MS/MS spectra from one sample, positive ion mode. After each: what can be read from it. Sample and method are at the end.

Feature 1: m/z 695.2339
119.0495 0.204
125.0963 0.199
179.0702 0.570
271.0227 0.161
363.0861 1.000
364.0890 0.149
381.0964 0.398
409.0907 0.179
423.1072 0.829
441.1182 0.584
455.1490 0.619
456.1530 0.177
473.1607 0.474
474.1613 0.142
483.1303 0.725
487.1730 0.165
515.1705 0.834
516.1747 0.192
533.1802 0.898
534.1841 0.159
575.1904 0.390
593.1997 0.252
Fragments with one fitting formula: 125.0963 C8H13O+. RT 6.4 min.

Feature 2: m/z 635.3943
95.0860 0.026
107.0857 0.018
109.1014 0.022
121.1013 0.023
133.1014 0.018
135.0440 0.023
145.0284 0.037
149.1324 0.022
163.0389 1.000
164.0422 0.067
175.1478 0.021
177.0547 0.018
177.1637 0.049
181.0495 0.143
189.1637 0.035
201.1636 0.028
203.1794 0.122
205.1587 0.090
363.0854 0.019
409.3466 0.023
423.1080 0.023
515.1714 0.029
Unassigned. RT 6.5 min.

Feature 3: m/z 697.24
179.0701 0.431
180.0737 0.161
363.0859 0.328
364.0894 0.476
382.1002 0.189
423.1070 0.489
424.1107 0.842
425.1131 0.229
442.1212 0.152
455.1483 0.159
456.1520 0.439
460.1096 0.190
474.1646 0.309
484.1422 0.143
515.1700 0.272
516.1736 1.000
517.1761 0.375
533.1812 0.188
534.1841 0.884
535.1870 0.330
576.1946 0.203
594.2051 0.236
Best ion formula, uncertain: C36H39O14+. What was isolated is the M+2 isotope of that ion. RT 6.5 min.

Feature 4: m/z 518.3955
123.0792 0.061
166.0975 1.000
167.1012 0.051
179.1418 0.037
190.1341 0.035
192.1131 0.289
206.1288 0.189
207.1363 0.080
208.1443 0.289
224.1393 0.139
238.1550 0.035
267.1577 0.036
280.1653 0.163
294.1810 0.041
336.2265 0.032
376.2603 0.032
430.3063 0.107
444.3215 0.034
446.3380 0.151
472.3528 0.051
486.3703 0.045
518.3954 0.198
Fragments with one fitting formula: 166.0975 C8H12N3O+. RT 6.5 min.

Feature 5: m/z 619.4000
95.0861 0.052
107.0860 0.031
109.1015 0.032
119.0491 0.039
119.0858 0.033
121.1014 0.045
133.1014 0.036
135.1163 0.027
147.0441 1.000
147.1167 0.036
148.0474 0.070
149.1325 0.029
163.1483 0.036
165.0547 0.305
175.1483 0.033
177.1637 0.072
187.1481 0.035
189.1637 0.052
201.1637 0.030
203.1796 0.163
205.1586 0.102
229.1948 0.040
Fragments with one fitting formula: 95.0861 C7H11+. RT 6.5 min.

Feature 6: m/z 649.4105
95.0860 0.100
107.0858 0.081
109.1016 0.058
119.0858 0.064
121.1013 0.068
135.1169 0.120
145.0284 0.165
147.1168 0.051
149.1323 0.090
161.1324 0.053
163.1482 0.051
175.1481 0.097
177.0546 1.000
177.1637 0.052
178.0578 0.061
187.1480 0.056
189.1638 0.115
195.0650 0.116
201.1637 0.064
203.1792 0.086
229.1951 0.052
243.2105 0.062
Fragments with one fitting formula: 163.1482 C12H19+, 161.1324 C12H17+, 149.1323 C11H17+, 147.1168 C11H15+, 119.0858 C9H11+, 109.1016 C8H13+, 107.0858 C8H11+, 95.0860 C7H11+. RT 6.5 min.

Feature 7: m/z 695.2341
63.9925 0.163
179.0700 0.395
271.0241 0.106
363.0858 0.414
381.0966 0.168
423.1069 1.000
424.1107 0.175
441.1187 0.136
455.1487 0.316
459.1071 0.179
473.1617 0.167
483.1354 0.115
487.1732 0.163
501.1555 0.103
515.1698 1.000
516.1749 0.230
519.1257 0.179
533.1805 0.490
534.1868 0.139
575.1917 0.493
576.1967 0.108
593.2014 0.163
Unknown. RT 6.5 min.

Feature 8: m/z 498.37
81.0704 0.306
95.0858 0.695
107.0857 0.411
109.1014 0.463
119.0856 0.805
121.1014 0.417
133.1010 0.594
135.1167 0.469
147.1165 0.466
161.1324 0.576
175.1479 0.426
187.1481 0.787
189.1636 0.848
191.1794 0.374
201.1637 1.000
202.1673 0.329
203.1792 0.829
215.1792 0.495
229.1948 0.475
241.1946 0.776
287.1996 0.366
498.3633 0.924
Fragments with one fitting formula: 161.1324 C12H17+, 147.1165 C11H15+, 133.1010 C10H13+, 119.0856 C9H11+, 109.1014 C8H13+, 107.0857 C8H11+, 95.0858 C7H11+, 81.0704 C6H9+. RT 6.5 min.

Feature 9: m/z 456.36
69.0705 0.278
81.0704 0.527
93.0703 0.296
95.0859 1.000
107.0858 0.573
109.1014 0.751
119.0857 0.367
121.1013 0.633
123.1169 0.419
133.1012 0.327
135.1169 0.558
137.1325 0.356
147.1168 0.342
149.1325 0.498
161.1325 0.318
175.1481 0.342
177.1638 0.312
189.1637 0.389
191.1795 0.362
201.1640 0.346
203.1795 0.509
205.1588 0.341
Fragments with one fitting formula: 161.1325 C12H17+, 149.1325 C11H17+, 147.1168 C11H15+, 137.1325 C10H17+, 133.1012 C10H13+, 123.1169 C9H15+, 119.0857 C9H11+, 109.1014 C8H13+, 107.0858 C8H11+, 95.0859 C7H11+, 93.0703 C7H9+, 81.0704 C6H9+, 69.0705 C5H9+. RT 6.5 min.

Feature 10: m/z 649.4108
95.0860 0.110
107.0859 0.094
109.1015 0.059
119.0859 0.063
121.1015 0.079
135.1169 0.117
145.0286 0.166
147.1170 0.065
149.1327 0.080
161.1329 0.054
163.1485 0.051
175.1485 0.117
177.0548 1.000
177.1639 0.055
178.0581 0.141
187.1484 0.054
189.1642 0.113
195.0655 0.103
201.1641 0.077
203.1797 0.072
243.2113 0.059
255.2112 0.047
Fragments with one fitting formula: 163.1485 C12H19+, 161.1329 C12H17+, 149.1327 C11H17+, 147.1170 C11H15+, 119.0859 C9H11+, 109.1015 C8H13+, 107.0859 C8H11+, 95.0860 C7H11+. RT 6.5 min.

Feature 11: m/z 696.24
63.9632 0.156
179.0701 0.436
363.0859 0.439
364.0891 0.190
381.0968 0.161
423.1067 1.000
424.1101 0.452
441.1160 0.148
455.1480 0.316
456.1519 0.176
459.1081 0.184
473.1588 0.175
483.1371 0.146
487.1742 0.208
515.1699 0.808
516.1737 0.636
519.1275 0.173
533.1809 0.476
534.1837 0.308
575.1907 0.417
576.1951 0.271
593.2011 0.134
Best ion formula, uncertain: C36H39O14+. What was isolated is the M+1 isotope of that ion. RT 6.5 min.

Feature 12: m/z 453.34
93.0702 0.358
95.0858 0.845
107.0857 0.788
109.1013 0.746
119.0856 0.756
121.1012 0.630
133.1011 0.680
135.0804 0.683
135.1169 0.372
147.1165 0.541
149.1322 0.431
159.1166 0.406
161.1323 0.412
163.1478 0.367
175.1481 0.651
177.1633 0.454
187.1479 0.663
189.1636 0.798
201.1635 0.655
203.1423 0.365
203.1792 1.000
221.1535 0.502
Fragments with one fitting formula: 163.1478 C12H19+, 161.1323 C12H17+, 159.1166 C12H15+, 149.1322 C11H17+, 147.1165 C11H15+, 133.1011 C10H13+, 119.0856 C9H11+, 109.1013 C8H13+, 107.0857 C8H11+, 95.0858 C7H11+, 93.0702 C7H9+. RT 6.5 min.

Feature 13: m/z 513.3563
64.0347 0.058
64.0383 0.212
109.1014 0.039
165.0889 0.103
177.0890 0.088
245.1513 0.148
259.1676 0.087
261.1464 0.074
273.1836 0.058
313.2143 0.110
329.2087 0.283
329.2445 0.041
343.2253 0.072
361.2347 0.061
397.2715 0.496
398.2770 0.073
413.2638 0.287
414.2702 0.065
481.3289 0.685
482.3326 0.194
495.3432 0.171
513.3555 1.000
Fragments with one fitting formula: 109.1014 C8H13+. RT 6.5 min.

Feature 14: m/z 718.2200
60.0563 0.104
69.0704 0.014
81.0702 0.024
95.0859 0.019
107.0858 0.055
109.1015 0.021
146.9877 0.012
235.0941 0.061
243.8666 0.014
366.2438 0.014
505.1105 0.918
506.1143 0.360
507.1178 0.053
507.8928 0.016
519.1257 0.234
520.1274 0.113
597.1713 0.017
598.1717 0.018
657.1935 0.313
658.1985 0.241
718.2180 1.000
Fragments with one fitting formula: 107.0858 C8H11+. RT 6.5 min.

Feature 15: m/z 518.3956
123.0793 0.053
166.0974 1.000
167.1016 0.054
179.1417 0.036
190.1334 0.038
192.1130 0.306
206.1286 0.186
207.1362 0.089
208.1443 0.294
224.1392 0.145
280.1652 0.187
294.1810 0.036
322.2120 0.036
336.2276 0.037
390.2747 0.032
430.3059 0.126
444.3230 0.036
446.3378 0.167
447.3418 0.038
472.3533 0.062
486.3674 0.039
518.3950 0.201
Fragments with one fitting formula: 166.0974 C8H12N3O+. RT 6.5 min.

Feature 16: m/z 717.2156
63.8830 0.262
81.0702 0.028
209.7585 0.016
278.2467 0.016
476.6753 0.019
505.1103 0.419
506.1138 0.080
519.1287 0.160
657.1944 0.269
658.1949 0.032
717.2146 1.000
Fragments with one fitting formula: 81.0702 C6H9+. RT 6.5 min.

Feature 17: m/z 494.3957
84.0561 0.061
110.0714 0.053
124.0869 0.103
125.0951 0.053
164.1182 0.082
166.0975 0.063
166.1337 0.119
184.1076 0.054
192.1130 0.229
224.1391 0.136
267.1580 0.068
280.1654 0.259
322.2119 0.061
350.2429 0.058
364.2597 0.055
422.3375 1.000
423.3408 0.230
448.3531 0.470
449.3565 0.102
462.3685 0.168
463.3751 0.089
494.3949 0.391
Fragments with one fitting formula: 166.1337 C9H16N3+, 166.0975 C8H12N3O+, 164.1182 C9H14N3+, 124.0869 C6H10N3+, 110.0714 C5H8N3+. RT 6.5 min.

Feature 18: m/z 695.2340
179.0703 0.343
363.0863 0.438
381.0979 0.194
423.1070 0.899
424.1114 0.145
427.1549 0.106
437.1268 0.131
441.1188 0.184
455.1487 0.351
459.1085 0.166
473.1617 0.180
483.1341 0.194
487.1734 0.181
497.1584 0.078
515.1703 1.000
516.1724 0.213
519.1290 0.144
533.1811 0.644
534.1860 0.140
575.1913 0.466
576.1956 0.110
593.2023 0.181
Unknown. RT 6.6 min.

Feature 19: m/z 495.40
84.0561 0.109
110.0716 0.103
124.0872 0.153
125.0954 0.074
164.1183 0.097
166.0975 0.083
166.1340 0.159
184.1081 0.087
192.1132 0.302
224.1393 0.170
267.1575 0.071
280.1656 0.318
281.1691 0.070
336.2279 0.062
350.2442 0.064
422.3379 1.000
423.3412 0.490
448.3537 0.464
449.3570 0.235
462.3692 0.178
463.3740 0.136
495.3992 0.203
Fragments with one fitting formula: 166.1340 C9H16N3+, 166.0975 C8H12N3O+, 164.1183 C9H14N3+, 124.0872 C6H10N3+, 110.0716 C5H8N3+. RT 6.6 min.

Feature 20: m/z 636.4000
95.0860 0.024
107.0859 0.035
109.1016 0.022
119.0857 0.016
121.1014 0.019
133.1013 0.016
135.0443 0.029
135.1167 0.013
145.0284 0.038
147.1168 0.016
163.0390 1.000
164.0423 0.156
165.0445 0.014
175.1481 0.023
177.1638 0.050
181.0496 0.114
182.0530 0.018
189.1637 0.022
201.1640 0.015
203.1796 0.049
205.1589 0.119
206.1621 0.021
No annotation. RT 6.6 min.

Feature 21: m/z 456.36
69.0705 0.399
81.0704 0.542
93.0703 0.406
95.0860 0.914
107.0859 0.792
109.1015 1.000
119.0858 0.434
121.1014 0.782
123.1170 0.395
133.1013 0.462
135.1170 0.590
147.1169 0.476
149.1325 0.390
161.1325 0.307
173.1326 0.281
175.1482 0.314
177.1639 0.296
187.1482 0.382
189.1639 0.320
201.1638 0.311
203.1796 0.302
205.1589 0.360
Fragments with one fitting formula: 173.1326 C13H17+, 161.1325 C12H17+, 149.1325 C11H17+, 147.1169 C11H15+, 133.1013 C10H13+, 123.1170 C9H15+, 119.0858 C9H11+, 109.1015 C8H13+, 107.0859 C8H11+, 95.0860 C7H11+, 93.0703 C7H9+, 81.0704 C6H9+, 69.0705 C5H9+. RT 6.6 min.

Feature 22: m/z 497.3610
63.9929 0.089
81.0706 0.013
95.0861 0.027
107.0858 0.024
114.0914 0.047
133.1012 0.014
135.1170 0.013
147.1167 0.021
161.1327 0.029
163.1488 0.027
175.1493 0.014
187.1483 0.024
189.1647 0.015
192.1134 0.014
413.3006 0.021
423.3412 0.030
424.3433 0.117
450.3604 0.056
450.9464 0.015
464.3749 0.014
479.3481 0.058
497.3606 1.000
Fragments with one fitting formula: 163.1488 C12H19+, 161.1327 C12H17+, 147.1167 C11H15+, 133.1012 C10H13+, 114.0914 C6H12NO+, 107.0858 C8H11+, 95.0861 C7H11+, 81.0706 C6H9+. RT 6.6 min.

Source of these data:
Source: Euphorbiaceae
Instrument: Q-Exactive Plus
Study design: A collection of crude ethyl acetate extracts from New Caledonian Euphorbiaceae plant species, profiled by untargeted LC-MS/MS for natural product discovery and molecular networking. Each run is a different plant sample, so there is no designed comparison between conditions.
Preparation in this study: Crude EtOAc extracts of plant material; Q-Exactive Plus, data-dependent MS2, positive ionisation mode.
Method: Q-Exactive Plus, ddMS2, positive mode
Material: plant crude extract
Extract: ethyl acetate
Setting: New Caledonia
Data set: New Caledonian Euphorbiaceae part1
Repository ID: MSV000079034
